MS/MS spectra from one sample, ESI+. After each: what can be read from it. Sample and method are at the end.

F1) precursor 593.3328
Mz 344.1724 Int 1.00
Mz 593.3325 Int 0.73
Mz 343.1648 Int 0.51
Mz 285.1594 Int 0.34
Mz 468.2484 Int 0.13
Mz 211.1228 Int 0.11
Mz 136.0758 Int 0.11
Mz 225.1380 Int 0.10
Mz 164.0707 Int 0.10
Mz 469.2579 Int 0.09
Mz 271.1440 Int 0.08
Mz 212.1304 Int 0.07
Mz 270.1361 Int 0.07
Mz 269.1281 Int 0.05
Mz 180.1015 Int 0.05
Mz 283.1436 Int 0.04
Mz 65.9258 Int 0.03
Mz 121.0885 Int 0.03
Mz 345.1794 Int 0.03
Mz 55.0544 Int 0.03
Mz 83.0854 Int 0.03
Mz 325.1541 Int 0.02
Ion C33H45N4O6+, likely [M+H]+ of C33H44N4O6; structure open. Class: Tetrapyrroles and derivatives. Observed at 4.8 min.
Peak assignments: 593.3325 = precursor; 469.2579 = C28H37O6+; 468.2484 = C26H34N3O5+; 344.1724 = C19H24N2O4+•; 343.1648 = C19H23N2O4+; 285.1594 = C17H21N2O2+; 283.1436 = C17H19N2O2+; 271.1440 = C16H19N2O2+; 269.1281 = C16H17N2O2+; 225.1380 = C15H17N2+; 211.1228 = C14H15N2+; 180.1015 = C10H14NO2+; 164.0707 = C9H10NO2+; 136.0758 = C8H10NO+
Candidates for C33H44N4O6 [M+H]+, with the chance of each: CCC1=C(C)C(CC2=NC(=Cc3[nH]c(CC4NC(=O)C(C)C4CC)c(C)c3CCC(=O)O)C(CCC(=O)O)=C2C)NC1=O (in silico): 0.17; none of these: 0.83

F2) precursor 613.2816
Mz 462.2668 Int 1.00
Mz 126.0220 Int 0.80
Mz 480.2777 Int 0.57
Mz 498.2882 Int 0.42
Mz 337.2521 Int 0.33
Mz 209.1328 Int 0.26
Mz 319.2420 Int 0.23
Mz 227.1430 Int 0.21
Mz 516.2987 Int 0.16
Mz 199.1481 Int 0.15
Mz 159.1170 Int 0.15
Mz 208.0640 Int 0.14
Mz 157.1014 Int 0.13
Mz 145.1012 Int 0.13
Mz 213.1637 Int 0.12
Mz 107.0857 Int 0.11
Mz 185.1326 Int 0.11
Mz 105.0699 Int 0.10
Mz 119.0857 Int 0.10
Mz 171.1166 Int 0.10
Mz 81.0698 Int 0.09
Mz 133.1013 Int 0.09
Composition C26H49N2O10S2+; not identified further. Class: Steroids and steroid derivatives. Observed at 4.8 min.
Peak assignments: 516.2987 = C26H46NO7S+; 227.1430 = C16H19O+; 213.1637 = C16H21+; 208.0640 = C7H14NO4S+; 199.1481 = C15H19+; 185.1326 = C14H17+; 171.1166 = C13H15+; 159.1170 = C12H15+; 157.1014 = C12H13+; 145.1012 = C11H13+; 133.1013 = C10H13+; 126.0220 = C2H8NO3S+; 119.0857 = C9H11+; 107.0857 = C8H11+; 105.0699 = C8H9+; 81.0698 = C6H9+

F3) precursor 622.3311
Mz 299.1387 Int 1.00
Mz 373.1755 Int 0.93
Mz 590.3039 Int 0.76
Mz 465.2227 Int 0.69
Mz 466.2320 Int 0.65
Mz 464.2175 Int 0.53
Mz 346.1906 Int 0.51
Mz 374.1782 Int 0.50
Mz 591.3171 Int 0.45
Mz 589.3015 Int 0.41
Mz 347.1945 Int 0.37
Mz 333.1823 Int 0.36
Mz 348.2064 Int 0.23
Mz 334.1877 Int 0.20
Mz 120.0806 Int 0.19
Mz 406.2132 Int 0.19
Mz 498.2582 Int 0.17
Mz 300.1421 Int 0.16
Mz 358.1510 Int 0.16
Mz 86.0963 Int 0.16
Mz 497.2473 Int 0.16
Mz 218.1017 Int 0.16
Mass differences fit CH4O to 590.3039. Small ions: 120.0806 C8H10N+, 86.0963 C5H12N+. Commonly read as 120.0806 (phenylalanine immonium), 86.0963 (leucine or isoleucine immonium), though other structures fit. Observed at 4.8 min.

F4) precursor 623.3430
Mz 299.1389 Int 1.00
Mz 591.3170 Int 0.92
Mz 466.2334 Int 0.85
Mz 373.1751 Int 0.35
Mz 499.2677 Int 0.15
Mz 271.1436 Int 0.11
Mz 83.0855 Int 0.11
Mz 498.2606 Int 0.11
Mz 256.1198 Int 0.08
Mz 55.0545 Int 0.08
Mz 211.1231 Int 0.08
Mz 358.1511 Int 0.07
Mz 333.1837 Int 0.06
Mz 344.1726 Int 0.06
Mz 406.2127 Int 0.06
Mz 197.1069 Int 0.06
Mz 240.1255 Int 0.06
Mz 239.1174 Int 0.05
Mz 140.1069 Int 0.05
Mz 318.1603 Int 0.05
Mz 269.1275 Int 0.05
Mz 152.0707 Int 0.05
Ion C34H47N4O7+, likely [M+H]+ of C34H46N4O7; structure open. Observed at 4.8 min.
Peak assignments: 591.3170 = C33H43N4O6+; 498.2606 = C27H36N3O6+; 466.2334 = C26H32N3O5+; 406.2127 = C24H28N3O3+; 373.1751 = C20H25N2O5+; 318.1603 = C20H20N3O+; 299.1389 = C17H19N2O3+; 271.1436 = C16H19N2O2+; 269.1275 = C16H17N2O2+; 239.1174 = C15H15N2O+; 211.1231 = C14H15N2+; 197.1069 = C13H13N2+; 152.0707 = C8H10NO2+; 140.1069 = C8H14NO+; 83.0855 = C6H11+; 55.0545 = C4H7+

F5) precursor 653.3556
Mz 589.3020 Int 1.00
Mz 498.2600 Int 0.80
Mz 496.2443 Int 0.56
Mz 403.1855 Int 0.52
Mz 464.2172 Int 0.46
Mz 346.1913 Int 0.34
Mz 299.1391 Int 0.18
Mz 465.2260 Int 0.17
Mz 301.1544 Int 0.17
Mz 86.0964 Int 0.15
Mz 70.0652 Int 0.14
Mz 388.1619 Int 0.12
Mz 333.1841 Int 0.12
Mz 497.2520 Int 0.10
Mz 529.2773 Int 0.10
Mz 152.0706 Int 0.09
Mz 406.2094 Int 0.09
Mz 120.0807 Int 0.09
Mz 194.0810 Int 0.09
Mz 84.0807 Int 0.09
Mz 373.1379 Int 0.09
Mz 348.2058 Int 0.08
Small ions: 152.0706 C8H10NO2+, 120.0807 C8H10N+, 86.0964 C5H12N+, 84.0807 C5H10N+, 70.0652 C4H8N+. Commonly read as 86.0964 (leucine or isoleucine immonium), though other structures fit. Observed at 4.8 min.

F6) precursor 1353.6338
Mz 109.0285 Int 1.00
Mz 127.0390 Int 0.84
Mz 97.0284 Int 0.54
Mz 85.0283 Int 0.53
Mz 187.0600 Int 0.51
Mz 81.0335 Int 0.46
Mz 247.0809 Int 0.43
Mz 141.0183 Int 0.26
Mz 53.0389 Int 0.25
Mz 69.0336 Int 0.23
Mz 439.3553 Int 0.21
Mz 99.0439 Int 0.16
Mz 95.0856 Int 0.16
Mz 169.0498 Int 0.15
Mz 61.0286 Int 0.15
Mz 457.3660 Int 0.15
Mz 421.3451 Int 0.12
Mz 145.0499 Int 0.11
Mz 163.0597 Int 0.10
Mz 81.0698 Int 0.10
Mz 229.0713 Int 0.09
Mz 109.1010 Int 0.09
Best ion formula, uncertain: C63H101O31+. Observed at 4.8 min.
Peak assignments: 457.3660 = C30H49O3+; 439.3553 = C30H47O2+; 421.3451 = C30H45O+; 247.0809 = C10H15O7+; 229.0713 = C10H13O6+; 187.0600 = C8H11O5+; 169.0498 = C8H9O4+; 163.0597 = C6H11O5+; 145.0499 = C6H9O4+; 141.0183 = C6H5O4+; 127.0390 = C6H7O3+; 109.1010 = C8H13+; 109.0285 = C6H5O2+; 99.0439 = C5H7O2+; 97.0284 = C5H5O2+; 95.0856 = C7H11+; 85.0283 = C4H5O2+; 81.0698 = C6H9+; 81.0335 = C5H5O+; 69.0336 = C4H5O+; 61.0286 = C2H5O2+; 53.0389 = C4H5+

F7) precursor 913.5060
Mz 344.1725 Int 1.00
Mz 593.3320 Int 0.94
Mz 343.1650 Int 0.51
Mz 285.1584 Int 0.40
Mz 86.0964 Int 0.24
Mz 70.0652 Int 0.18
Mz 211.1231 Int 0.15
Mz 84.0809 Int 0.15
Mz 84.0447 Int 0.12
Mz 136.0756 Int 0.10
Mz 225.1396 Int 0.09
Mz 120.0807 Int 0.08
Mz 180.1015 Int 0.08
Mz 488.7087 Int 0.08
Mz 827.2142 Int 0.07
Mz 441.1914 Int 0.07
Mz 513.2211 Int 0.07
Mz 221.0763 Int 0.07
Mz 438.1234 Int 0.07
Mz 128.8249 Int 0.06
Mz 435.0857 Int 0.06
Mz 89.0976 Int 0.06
Small ions: 136.0756 C8H10NO+, 120.0807 C8H10N+, 86.0964 C5H12N+, 84.0809 C5H10N+, 84.0447 C4H6NO+, 70.0652 C4H8N+. Commonly read as 86.0964 (leucine or isoleucine immonium), 70.0652 (proline immonium), though other structures fit. Observed at 4.8 min.

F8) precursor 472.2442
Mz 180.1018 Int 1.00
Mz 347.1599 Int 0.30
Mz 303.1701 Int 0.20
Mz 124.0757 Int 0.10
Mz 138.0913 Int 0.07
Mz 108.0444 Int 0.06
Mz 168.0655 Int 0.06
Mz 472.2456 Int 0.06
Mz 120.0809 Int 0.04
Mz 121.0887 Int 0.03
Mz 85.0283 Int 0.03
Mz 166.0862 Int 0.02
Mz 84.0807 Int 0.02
Best ion formula, uncertain: C25H34N3O6+. This spectrum alone may not be enough to confirm it. Observed at 4.8 min.
Peak assignments: 472.2456 = precursor; 347.1599 = C18H23N2O5+; 303.1701 = C17H23N2O3+; 180.1018 = C10H14NO2+; 168.0655 = C8H10NO3+; 138.0913 = C8H12NO+; 124.0757 = C7H10NO+; 108.0444 = C6H6NO+

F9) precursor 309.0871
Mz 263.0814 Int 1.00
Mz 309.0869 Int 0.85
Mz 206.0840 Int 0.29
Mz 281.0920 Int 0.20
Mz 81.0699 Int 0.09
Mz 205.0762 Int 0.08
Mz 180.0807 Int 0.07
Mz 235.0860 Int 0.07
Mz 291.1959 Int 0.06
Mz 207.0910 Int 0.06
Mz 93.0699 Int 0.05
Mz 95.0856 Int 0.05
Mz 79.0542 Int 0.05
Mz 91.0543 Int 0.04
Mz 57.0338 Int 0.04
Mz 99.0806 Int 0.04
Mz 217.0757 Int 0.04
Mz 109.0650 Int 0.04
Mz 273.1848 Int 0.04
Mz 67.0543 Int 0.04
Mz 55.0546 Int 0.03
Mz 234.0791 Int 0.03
[M+H]+ of C17H12N2O4, probably Flazin, O=C(O)c1cc2c([nH]c3ccccc32)c(-c2ccc(CO)o2)n1. Observed at 4.9 min.
Peak assignments: 309.0869 = precursor; 281.0920 = C16H13N2O3+; 263.0814 = C16H11N2O2+; 235.0860 = C15H11N2O+; 217.0757 = C15H9N2+; 207.0910 = C14H11N2+; 206.0840 = C14H10N2+•; 205.0762 = C14H9N2+; 180.0807 = C13H10N+; 91.0543 = C7H7+; 79.0542 = C6H7+; 57.0338 = C3H5O+
Candidates for C17H12N2O4 [M+H]+, with the chance of each: Flazin, O=C(O)c1cc2c([nH]c3ccccc32)c(-c2ccc(CO)o2)n1: 0.71; none of these: 0.29

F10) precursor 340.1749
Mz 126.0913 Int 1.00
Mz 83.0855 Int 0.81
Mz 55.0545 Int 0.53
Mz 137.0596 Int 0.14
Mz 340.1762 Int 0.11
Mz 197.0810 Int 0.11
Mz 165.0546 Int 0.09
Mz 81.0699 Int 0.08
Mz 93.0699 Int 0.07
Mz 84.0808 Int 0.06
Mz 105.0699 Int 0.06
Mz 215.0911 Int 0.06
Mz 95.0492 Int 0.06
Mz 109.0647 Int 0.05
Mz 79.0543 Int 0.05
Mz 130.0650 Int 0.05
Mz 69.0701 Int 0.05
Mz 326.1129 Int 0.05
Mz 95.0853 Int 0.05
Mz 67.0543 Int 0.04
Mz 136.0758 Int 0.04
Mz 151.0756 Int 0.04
Best ion formula, uncertain: C17H26NO6+. Observed at 4.9 min.
Peak assignments: 340.1762 = precursor; 215.0911 = C10H15O5+; 197.0810 = C10H13O4+; 165.0546 = C9H9O3+; 151.0756 = C9H11O2+; 137.0596 = C8H9O2+; 136.0758 = C8H10NO+; 130.0650 = C9H8N+; 126.0913 = C7H12NO+; 109.0647 = C7H9O+; 105.0699 = C8H9+; 95.0853 = C7H11+; 95.0492 = C6H7O+; 93.0699 = C7H9+; 84.0808 = C5H10N+; 83.0855 = C6H11+; 81.0699 = C6H9+; 79.0543 = C6H7+; 69.0701 = C5H9+; 67.0543 = C5H7+; 55.0545 = C4H7+

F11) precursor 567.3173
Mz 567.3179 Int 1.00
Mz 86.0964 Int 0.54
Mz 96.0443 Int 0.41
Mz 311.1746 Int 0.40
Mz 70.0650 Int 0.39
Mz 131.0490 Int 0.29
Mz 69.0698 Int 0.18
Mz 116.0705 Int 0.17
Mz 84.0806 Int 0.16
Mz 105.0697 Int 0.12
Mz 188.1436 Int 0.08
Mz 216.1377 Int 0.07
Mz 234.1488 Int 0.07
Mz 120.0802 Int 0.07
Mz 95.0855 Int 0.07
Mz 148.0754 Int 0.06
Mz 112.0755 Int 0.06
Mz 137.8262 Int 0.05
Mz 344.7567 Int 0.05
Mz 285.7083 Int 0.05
Best ion formula, uncertain: C29H44N4NaO6+. This ion alone may not settle the call. Observed at 4.9 min.
Peak assignments: 567.3179 = precursor; 311.1746 = C19H23N2O2+; 234.1488 = C14H20NO2+; 216.1377 = C14H18NO+; 188.1436 = C13H18N+; 148.0754 = C9H10NO+; 131.0490 = C9H7O+; 120.0802 = C8H10N+; 116.0705 = C5H10NO2+; 112.0755 = C6H10NO+; 105.0697 = C8H9+; 96.0443 = C5H6NO+; 95.0855 = C7H11+; 86.0964 = C5H12N+; 84.0806 = C5H10N+; 70.0650 = C4H8N+; 69.0698 = C5H9+

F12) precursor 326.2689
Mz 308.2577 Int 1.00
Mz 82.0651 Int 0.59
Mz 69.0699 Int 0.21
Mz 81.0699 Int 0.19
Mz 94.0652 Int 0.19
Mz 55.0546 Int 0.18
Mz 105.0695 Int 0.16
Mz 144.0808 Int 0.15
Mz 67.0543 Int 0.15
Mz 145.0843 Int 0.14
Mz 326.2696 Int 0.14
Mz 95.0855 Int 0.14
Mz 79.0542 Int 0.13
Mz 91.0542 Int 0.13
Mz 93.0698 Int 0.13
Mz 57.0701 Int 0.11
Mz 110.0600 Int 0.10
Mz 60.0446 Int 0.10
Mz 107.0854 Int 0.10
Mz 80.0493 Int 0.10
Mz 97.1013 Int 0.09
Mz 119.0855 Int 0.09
A weak lead: SPB 19:3;O3, C19H35NO3, [M+H]+. Observed at 4.9 min.
Peak assignments: 326.2696 = precursor; 308.2577 = C19H34NO2+; 144.0808 = C10H10N+; 119.0855 = C9H11+; 110.0600 = C6H8NO+; 107.0854 = C8H11+; 105.0695 = C8H9+; 97.1013 = C7H13+; 95.0855 = C7H11+; 94.0652 = C6H8N+; 93.0698 = C7H9+; 91.0542 = C7H7+; 82.0651 = C5H8N+; 81.0699 = C6H9+; 80.0493 = C5H6N+; 79.0542 = C6H7+; 69.0699 = C5H9+; 67.0543 = C5H7+; 60.0446 = C2H6NO+; 57.0701 = C4H9+; 55.0546 = C4H7+

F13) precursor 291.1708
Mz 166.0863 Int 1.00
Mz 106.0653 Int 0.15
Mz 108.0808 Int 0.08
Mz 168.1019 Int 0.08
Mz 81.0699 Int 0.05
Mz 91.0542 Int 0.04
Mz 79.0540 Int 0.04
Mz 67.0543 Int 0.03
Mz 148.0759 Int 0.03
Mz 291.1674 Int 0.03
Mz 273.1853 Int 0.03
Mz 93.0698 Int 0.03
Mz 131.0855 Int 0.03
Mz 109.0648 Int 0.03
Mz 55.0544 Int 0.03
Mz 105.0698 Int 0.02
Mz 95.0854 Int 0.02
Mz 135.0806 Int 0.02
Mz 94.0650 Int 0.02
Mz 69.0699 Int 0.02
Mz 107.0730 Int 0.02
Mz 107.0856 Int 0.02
Ion C16H23N2O3+, likely [M+H]+ of C16H22N2O3; structure open. A better scan would help confirm this. Observed at 4.9 min.
Peak assignments: 291.1674 = precursor; 168.1019 = C9H14NO2+; 166.0863 = C9H12NO2+; 108.0808 = C7H10N+; 106.0653 = C7H8N+; 81.0699 = C6H9+

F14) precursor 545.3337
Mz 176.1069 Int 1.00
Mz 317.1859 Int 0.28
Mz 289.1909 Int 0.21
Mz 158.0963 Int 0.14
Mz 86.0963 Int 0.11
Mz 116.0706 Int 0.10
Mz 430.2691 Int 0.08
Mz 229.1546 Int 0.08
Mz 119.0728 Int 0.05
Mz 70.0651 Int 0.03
Ion C29H45N4O6+, likely [M+H]+ of C29H44N4O6; structure open. Observed at 4.9 min.
Peak assignments: 430.2691 = C24H36N3O4+; 317.1859 = C18H25N2O3+; 289.1909 = C17H25N2O2+; 229.1546 = C11H21N2O3+; 176.1069 = C11H14NO+; 158.0963 = C11H12N+; 116.0706 = C5H10NO2+; 86.0963 = C5H12N+

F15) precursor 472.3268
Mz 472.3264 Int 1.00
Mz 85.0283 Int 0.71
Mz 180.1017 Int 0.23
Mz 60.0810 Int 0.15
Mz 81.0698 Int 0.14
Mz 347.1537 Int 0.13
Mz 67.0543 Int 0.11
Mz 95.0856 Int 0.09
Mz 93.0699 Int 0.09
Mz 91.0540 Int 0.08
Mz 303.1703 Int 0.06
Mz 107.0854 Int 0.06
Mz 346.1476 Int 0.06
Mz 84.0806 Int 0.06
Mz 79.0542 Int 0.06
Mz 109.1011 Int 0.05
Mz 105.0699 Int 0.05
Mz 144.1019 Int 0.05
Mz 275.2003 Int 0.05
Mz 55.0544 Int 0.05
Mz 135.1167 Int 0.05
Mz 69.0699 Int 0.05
A weak lead: CAR 18:2;O3, C25H45NO7, [M+H]+. Observed at 5.0 min.
Peak assignments: 472.3264 = precursor; 180.1017 = C10H14NO2+; 144.1019 = C7H14NO2+; 135.1167 = C10H15+; 109.1011 = C8H13+; 107.0854 = C8H11+; 105.0699 = C8H9+; 95.0856 = C7H11+; 93.0699 = C7H9+; 91.0540 = C7H7+; 85.0283 = C4H5O2+; 84.0806 = C5H10N+; 81.0698 = C6H9+; 79.0542 = C6H7+; 69.0699 = C5H9+; 67.0543 = C5H7+; 60.0810 = C3H10N+; 55.0544 = C4H7+

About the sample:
Species: Mus musculus
Instrument: Q Exactive
Run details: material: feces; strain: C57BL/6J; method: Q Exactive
Project: Hyperglycemic Gut Antibiotic Resilience
Tags: amoxicillin, streptozotocin, mice, hyperglycemia
